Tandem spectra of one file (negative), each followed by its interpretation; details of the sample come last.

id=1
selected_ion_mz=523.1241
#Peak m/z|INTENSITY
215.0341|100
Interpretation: Ion formula probably C27H23O11-. Estimated probability 0.77.
Annotated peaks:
m/z 215.0341 C12H7O4-
Structure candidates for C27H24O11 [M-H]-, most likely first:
O=C(C=Cc1ccc(O)cc1)OCC1OC(Oc2cccc3cc4c(c(O)c23)C(=O)OC4)C(O)C(O)C1O 0.15
something else 0.85

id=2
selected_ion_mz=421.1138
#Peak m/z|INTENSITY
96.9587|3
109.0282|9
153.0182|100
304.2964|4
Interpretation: Ion C20H21O10-, likely [M-H]- of C20H22O10; structure open.

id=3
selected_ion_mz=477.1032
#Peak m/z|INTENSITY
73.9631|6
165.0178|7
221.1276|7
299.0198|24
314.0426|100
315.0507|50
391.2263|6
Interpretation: Likely Rhamnetin 3-galactoside, COc1cc(O)c2c(=O)c(OC3OC(CO)C(O)C(O)C3O)c(-c3ccc(O)c(O)c3)oc2c1 or a close isomer (C22H22O12, [M-H]-). Likely class: Flavonoids. Estimated probability 0.85.
Annotated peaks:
m/z 314.0426 C16H10O7-•
m/z 315.0507 C16H11O7-
Structure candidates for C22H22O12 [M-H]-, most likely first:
Rhamnetin 3-galactoside, COc1cc(O)c2c(=O)c(OC3OC(CO)C(O)C(O)C3O)c(-c3ccc(O)c(O)c3)oc2c1 0.14
Isorhamnetin-3-O-glucoside, COc1cc(-c2oc3cc(O)cc(O)c3c(=O)c2OC2OC(CO)C(O)C(O)C2O)ccc1O 0.08
something else 0.78

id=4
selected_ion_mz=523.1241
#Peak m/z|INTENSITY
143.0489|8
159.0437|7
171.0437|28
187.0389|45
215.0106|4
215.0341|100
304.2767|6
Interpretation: Ion formula probably C27H23O11-. Estimated probability 0.68.
Annotated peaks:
m/z 215.0341 C12H7O4-
Structure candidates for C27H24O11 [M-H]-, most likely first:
O=C(C=Cc1ccc(O)cc1)OCC1OC(Oc2cccc3cc4c(c(O)c23)C(=O)OC4)C(O)C(O)C1O 0.15
something else 0.85

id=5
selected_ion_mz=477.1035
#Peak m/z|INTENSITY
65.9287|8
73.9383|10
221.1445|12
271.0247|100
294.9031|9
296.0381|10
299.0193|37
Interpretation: Ion C22H21O12-, likely [M-H]- of C22H22O12; structure open. Estimated probability 0.76.
Annotated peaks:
m/z 296.0381 C9H12O11-•
Structure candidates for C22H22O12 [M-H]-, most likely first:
Isorhamnetin-3-O-glucoside, COc1cc(-c2oc3cc(O)cc(O)c3c(=O)c2OC2OC(CO)C(O)C(O)C2O)ccc1O 0.15
6-Methoxykaempferol 3-O-glucoside, COc1c(O)cc2oc(-c3ccc(O)cc3)c(OC3OC(CO)C(O)C(O)C3O)c(=O)c2c1O 0.10
Tamarixin, COc1ccc(-c2oc3cc(O)cc(O)c3c(=O)c2OC2OC(CO)C(O)C(O)C2O)cc1O 0.06
something else 0.69

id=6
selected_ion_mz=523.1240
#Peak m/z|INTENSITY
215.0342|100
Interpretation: Ion formula probably C27H23O11-. Estimated probability 0.83.
Annotated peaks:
m/z 215.0342 C12H7O4-
Structure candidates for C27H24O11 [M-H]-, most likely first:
O=C(C=Cc1ccc(O)cc1)OCC1OC(Oc2cccc3cc4c(c(O)c23)C(=O)OC4)C(O)C(O)C1O 0.11
something else 0.89

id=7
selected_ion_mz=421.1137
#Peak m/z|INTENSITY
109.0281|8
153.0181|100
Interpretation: Ion C20H21O10-, likely [M-H]- of C20H22O10; structure open.

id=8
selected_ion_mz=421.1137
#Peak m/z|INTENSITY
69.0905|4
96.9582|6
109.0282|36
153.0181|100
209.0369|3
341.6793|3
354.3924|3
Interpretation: Ion C20H21O10-, likely [M-H]- of C20H22O10; structure open.

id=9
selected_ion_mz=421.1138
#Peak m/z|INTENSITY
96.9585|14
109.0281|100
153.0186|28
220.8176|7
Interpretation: Ion formula C20H21O10-; adduct and structure open.

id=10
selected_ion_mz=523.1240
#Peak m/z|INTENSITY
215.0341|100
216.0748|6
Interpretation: Ion formula probably C27H23O11-. Estimated probability 0.83.
Annotated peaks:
m/z 215.0341 C12H7O4-
Structure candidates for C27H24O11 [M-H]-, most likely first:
O=C(C=Cc1ccc(O)cc1)OCC1OC(Oc2cccc3cc4c(c(O)c23)C(=O)OC4)C(O)C(O)C1O 0.11
something else 0.89

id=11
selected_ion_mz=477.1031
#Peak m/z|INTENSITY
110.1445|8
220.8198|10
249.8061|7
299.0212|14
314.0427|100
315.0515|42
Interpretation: Likely Rhamnetin 3-galactoside, COc1cc(O)c2c(=O)c(OC3OC(CO)C(O)C(O)C3O)c(-c3ccc(O)c(O)c3)oc2c1 or a close isomer (C22H22O12, [M-H]-). Likely class: Flavonoids. Estimated probability 0.85.
Annotated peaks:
m/z 314.0427 C16H10O7-•
m/z 315.0515 C16H11O7-
Structure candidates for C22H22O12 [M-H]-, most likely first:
Rhamnetin 3-galactoside, COc1cc(O)c2c(=O)c(OC3OC(CO)C(O)C(O)C3O)c(-c3ccc(O)c(O)c3)oc2c1 0.14
Isorhamnetin-3-O-glucoside, COc1cc(-c2oc3cc(O)cc(O)c3c(=O)c2OC2OC(CO)C(O)C(O)C2O)ccc1O 0.08
something else 0.78

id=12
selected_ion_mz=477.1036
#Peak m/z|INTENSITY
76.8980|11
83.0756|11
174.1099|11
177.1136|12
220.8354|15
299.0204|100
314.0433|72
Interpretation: [M-H]- of C22H22O12; a weak lead is Rhamnetin 3-galactoside, COc1cc(O)c2c(=O)c(OC3OC(CO)C(O)C(O)C3O)c(-c3ccc(O)c(O)c3)oc2c1 or something close to it. Estimated probability 0.53.
Annotated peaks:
m/z 314.0433 C16H10O7-•
Structure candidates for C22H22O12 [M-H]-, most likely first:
Rhamnetin 3-galactoside, COc1cc(O)c2c(=O)c(OC3OC(CO)C(O)C(O)C3O)c(-c3ccc(O)c(O)c3)oc2c1 0.20
Azaleatin 3-O-glucoside, COc1cc(O)cc2oc(-c3ccc(O)c(O)c3)c(OC3OC(CO)C(O)C(O)C3O)c(=O)c12 0.10
something else 0.70

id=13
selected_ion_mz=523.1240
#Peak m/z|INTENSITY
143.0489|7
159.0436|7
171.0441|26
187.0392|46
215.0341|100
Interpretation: Ion formula probably C27H23O11-. Estimated probability 0.68.
Annotated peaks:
m/z 187.0392 C11H7O3-
m/z 215.0341 C12H7O4-
Structure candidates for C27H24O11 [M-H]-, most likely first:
O=C(C=Cc1ccc(O)cc1)OCC1OC(Oc2cccc3cc4c(c(O)c23)C(=O)OC4)C(O)C(O)C1O 0.15
something else 0.85

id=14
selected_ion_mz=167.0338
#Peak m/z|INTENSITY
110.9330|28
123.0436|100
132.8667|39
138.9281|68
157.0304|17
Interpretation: Reads as inorganic or metal-containing ion. Estimated probability 0.80.

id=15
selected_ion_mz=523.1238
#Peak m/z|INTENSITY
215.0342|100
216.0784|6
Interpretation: Ion formula probably C27H23O11-. Estimated probability 0.77.
Annotated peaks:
m/z 215.0342 C12H7O4-
Structure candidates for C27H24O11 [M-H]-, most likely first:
O=C(C=Cc1ccc(O)cc1)OCC1OC(Oc2cccc3cc4c(c(O)c23)C(=O)OC4)C(O)C(O)C1O 0.15
something else 0.85

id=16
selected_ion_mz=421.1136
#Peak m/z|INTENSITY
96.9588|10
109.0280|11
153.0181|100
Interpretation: Ion C20H21O10-, likely [M-H]- of C20H22O10; structure open.
